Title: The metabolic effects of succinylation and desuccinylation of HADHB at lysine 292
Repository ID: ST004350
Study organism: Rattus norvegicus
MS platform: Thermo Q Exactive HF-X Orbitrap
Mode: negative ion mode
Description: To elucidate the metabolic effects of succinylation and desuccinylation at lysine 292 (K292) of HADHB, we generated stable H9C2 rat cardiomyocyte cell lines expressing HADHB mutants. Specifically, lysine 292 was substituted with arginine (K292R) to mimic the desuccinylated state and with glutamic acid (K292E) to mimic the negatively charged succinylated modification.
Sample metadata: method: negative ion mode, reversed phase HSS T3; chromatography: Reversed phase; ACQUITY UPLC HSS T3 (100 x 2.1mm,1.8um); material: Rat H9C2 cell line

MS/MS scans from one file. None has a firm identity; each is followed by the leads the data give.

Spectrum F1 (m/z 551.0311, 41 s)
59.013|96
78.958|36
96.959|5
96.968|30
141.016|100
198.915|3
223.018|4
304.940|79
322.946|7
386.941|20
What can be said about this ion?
Likely salt cluster ion: C14H21O14Na6-. A better scan would help confirm this. (p = 0.92)

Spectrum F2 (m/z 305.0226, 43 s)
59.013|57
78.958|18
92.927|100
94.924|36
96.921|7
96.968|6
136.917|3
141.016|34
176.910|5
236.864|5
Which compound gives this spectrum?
Likely inorganic or metal-containing ion. (p = 0.65)

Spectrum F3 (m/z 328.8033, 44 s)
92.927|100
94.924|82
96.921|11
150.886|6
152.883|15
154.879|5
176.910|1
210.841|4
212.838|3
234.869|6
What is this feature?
Likely inorganic or metal-containing ion. (p = 0.80)

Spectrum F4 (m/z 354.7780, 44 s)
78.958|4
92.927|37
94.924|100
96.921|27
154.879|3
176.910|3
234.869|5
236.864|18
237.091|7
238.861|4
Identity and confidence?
Likely inorganic or metal-containing ion. (p = 0.80)

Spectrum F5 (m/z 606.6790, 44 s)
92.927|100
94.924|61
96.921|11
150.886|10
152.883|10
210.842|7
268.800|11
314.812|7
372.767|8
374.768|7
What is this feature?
Likely inorganic or metal-containing ion. (p = 0.80)

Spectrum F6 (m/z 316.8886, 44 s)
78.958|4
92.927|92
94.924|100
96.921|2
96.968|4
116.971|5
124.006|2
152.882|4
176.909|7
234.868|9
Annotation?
Likely inorganic or metal-containing ion. (p = 0.80)

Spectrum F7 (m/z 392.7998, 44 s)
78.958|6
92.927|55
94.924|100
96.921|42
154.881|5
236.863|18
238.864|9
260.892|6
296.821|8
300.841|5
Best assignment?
Likely inorganic or metal-containing ion. (p = 0.80)

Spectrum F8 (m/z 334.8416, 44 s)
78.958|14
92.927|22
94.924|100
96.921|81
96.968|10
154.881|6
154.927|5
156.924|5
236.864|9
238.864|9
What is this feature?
Likely inorganic or metal-containing ion. (p = 0.65)

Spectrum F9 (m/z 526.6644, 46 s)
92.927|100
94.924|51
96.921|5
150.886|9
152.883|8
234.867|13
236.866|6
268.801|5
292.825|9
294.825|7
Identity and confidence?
Likely inorganic or metal-containing ion. (p = 0.80)

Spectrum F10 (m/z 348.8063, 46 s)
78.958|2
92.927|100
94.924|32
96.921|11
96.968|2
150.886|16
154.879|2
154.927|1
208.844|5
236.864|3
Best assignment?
Likely inorganic or metal-containing ion. (p = 0.80)

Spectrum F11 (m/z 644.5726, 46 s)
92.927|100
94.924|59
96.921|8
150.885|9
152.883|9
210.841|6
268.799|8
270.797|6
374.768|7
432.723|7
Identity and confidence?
Likely inorganic or metal-containing ion. (p = 0.80)

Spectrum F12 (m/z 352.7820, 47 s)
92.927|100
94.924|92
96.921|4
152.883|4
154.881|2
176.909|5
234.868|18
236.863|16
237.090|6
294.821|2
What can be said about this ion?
Likely inorganic or metal-containing ion. (p = 0.80)

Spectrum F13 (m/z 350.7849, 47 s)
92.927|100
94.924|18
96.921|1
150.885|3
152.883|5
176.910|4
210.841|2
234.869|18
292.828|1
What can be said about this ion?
Likely inorganic or metal-containing ion. (p = 0.80)

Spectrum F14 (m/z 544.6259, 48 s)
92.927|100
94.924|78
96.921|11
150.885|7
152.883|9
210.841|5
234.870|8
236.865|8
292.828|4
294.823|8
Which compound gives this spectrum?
Likely inorganic or metal-containing ion. (p = 0.80)

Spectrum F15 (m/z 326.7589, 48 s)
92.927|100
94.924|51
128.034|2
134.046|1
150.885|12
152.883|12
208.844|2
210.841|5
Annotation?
Likely inorganic or metal-containing ion. (p = 0.80)

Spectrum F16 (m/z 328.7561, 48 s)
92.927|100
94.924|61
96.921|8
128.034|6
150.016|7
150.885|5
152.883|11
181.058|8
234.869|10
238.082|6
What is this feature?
Likely inorganic or metal-containing ion. (p = 0.80)

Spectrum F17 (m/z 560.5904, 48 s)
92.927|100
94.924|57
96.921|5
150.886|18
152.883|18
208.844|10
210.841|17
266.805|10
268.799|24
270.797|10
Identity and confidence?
Likely inorganic or metal-containing ion. (p = 0.80)

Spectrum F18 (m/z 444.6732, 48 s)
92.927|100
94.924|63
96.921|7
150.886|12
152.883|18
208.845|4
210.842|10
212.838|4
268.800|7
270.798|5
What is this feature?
Likely inorganic or metal-containing ion. (p = 0.80)

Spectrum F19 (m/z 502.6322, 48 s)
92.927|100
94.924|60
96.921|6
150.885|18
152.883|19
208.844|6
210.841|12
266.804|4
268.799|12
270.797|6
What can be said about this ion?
Likely inorganic or metal-containing ion. (p = 0.80)

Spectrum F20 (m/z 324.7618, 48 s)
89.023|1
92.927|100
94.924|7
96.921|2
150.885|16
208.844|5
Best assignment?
Likely inorganic or metal-containing ion. (p = 0.80)

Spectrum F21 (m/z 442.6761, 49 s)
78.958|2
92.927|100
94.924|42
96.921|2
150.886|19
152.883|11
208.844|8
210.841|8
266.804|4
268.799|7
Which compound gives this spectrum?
Likely inorganic or metal-containing ion. (p = 0.80)

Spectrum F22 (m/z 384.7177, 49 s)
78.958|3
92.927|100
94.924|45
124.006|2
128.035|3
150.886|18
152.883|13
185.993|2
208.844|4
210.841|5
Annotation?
Likely inorganic or metal-containing ion. (p = 0.80)

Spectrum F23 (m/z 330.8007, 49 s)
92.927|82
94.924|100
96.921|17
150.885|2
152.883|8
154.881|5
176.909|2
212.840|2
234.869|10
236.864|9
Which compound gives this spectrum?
Likely inorganic or metal-containing ion. (p = 0.80)

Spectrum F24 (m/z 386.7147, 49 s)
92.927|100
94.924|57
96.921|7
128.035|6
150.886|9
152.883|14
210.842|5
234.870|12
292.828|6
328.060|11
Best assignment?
Likely inorganic or metal-containing ion. (p = 0.80)

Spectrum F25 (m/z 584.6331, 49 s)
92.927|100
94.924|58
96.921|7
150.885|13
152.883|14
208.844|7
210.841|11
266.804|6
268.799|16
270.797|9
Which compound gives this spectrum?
Likely inorganic or metal-containing ion. (p = 0.80)

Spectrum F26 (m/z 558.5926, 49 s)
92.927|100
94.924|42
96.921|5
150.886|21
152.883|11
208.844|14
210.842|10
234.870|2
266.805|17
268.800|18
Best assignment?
Likely inorganic or metal-containing ion. (p = 0.80)

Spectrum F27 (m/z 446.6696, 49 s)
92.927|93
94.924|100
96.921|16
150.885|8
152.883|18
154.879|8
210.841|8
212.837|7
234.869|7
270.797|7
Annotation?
Likely inorganic or metal-containing ion. (p = 0.80)

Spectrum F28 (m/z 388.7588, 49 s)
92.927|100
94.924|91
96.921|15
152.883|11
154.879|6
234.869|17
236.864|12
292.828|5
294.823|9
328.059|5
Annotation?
Likely inorganic or metal-containing ion. (p = 0.80)

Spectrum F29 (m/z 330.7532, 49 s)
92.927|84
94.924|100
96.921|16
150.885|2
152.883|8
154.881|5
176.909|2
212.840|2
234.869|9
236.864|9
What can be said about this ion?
Likely inorganic or metal-containing ion. (p = 0.80)

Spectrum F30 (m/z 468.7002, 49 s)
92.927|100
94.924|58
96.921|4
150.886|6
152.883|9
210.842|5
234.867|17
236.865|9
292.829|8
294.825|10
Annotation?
Likely inorganic or metal-containing ion. (p = 0.80)

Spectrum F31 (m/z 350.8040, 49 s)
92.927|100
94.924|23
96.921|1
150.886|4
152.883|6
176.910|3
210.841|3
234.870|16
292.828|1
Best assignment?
Likely inorganic or metal-containing ion. (p = 0.80)

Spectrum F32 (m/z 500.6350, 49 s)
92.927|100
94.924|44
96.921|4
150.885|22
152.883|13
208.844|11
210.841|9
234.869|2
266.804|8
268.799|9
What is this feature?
Likely inorganic or metal-containing ion. (p = 0.80)

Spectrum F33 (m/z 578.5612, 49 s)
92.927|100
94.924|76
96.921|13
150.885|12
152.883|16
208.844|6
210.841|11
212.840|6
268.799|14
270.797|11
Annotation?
Likely inorganic or metal-containing ion. (p = 0.80)

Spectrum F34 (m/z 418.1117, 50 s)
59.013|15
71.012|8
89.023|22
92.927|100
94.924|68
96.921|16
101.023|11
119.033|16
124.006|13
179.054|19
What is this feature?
Low-mass fragments fit 101.023 C4H5O3-, 89.023 C3H5O3-. Possible markers: 89.023 (lactate). Formula: undetermined. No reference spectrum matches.
